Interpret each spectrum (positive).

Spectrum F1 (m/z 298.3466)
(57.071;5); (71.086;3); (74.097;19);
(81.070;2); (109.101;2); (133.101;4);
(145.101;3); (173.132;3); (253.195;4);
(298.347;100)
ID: The ion is C20H44N+. RT 12.1 min.

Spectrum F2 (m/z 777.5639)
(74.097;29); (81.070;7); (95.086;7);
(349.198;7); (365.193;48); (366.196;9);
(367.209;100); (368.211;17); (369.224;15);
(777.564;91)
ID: Small ions: 95.086 C7H11+, 81.070 C6H9+. No confident formula. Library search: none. RT 12.0 min.

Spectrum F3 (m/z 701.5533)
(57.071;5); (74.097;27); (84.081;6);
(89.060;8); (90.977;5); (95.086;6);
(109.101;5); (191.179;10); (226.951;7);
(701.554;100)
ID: Small ions: 109.101 C8H13+, 95.086 C7H11+, 89.060 C4H9O2+. Possible markers: 89.060 (polyethylene glycol unit). No confident formula. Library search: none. RT 12.1 min.

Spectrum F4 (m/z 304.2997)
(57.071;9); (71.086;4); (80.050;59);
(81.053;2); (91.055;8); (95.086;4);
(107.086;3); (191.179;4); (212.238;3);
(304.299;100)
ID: [M]+ of C21H38N; a weak lead is Benzododecinium, CCCCCCCCCCCC[N+](C)(C)Cc1ccccc1 or something close to it. (p = 0.67). RT 12.1 min.
Chance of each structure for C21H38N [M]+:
Benzododecinium, CCCCCCCCCCCC[N+](C)(C)Cc1ccccc1 (67%)
Cetylpyridinium, CCCCCCCCCCCCCCCC[n+]1ccccc1 (6%)
not listed (27%)

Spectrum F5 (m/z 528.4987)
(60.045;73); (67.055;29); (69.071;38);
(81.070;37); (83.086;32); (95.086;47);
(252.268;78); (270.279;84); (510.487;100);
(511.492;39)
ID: Likely formula C32H65NO4 ([M+H]+, ion C32H66NO4+). (p = 0.99). RT 12.0 min.

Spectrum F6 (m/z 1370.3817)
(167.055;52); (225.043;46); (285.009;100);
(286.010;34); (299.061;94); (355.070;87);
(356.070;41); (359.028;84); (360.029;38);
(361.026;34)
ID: Reads as siloxane background ion. (p = 0.95). RT 12.1 min.

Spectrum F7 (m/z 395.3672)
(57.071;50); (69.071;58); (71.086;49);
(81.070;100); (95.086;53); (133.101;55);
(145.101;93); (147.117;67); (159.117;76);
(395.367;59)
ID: Likely formula C29H50O2 ([M+H-2H2O]+, ion C29H47+). (p = 0.86). RT 12.1 min.

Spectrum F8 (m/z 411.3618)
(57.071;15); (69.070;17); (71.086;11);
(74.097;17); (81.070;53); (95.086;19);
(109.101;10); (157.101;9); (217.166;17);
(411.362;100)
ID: Likely formula C29H46O ([M+H]+, ion C29H47O+). Class: Steroids and steroid derivatives. (p = 0.79). RT 12.0 min.
Chance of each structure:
Stigmasta-3,5-dien-7-one, CCC(CCC(C)C1CCC2C3C(=O)C=C4C=CCCC4(C)C3CCC12C)C(C)C as [M+H]+ (32%)
CCC(CCC(C)C1CCC2C3C(=O)C=C4CC(O)CCC4(C)C3CCC12C)C(C)C as [M+H-H2O]+ (6%)
Stigmasta-4,6-dien-3-one, CCC(CCC(C)C1CCC2C3C=CC4=CC(=O)CCC4(C)C3CCC12C)C(C)C as [M+H]+ (4%)
not listed (58%)

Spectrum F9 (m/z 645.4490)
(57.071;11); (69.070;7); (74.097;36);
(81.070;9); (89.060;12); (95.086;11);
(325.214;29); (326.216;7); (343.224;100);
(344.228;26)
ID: Small ions: 95.086 C7H11+, 81.070 C6H9+, 69.070 C5H9+. No confident formula. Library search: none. RT 12.1 min.

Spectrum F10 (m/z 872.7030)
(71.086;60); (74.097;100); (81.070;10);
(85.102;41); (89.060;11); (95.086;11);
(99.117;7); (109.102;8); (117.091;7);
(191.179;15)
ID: Small ions: 117.091 C6H13O2+, 109.102 C8H13+, 99.117 C7H15+, 95.086 C7H11+, 89.060 C4H9O2+, 85.102 C6H13+. No confident formula. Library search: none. RT 12.1 min.

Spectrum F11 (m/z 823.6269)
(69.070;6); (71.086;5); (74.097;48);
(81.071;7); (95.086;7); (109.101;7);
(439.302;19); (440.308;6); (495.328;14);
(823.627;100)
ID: Small ions: 109.101 C8H13+, 95.086 C7H11+. No confident formula. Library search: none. RT 12.0 min.

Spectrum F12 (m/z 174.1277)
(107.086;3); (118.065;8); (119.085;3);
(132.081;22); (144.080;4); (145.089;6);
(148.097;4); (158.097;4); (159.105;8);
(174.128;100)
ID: Losses from the precursor: C3H6 to 132.081, C4H8 to 118.065. [M+H]+ of C12H15N; best candidate, uncertain: 2,2,4-Trimethyl-1,2-dihydroquinoline, CC1=CC(C)(C)Nc2ccccc21. (p = 0.58). RT 12.0 min.
Chance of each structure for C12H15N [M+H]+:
2,2,4-Trimethyl-1,2-dihydroquinoline, CC1=CC(C)(C)Nc2ccccc21 (58%)
2,3,3a,4,5,6-hexahydro-1H-benzo[de]quinoline, c1cc2c3c(c1)NCCC3CCC2 (4%)
not listed (38%)

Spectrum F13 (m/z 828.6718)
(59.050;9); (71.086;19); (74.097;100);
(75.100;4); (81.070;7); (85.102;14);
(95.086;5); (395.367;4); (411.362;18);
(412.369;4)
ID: Small ions: 85.102 C6H13+, 81.070 C6H9+. No confident formula. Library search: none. RT 12.0 min.

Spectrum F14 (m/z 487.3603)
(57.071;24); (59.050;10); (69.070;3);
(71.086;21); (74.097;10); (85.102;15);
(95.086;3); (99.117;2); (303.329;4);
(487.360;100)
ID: Likely formula C25H52O7 ([M+Na]+, ion C25H52NaO7+). Another ion of the same compound would help confirm this. (p = 0.85). RT 12.1 min.

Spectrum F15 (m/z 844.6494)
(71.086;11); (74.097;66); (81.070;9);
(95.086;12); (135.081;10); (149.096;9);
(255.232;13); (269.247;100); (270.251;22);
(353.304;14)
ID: Small ions: 135.081 C9H11O+, 95.086 C7H11+, 81.070 C6H9+. No confident formula. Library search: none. RT 12.0 min.

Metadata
Source given for the study: environmental samples
MS platform: Q Exactive HF
Preparation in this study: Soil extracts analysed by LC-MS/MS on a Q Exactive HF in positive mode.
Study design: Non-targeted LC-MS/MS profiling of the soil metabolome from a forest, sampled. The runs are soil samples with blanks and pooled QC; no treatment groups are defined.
Material: forest soil
Method: positive mode LC-MS/MS, Q Exactive HF
Setting: forest
Study: Tuebingen Forest Soil Meta-Metabolome
